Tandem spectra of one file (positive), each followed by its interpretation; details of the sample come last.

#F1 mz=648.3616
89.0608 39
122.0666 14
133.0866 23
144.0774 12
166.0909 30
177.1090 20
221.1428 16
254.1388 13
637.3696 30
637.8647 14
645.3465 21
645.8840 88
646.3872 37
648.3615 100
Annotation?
Fragments with one fitting formula: 133.0866 C6H13O3+. Observed at 218 s.

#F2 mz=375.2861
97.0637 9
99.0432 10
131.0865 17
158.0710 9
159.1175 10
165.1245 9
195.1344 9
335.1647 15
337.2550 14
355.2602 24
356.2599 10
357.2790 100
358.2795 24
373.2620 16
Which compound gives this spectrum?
Fragments with one fitting formula: 159.1175 C12H15+. Observed at 323 s.

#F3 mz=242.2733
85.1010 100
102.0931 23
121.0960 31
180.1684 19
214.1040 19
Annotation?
Unknown. Observed at 485 s.

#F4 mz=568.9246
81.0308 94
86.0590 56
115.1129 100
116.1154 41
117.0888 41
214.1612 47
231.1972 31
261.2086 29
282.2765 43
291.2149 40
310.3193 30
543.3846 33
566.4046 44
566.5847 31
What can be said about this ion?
Fragments with one fitting formula: 86.0590 C4H8NO+. Observed at 513 s.

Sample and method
Organism: Homo sapiens
MS platform: maXis impact HD
This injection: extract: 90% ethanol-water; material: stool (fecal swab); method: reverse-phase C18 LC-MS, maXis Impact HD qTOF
Dataset: American Gut Phase 1 - Metabolomics
MassIVE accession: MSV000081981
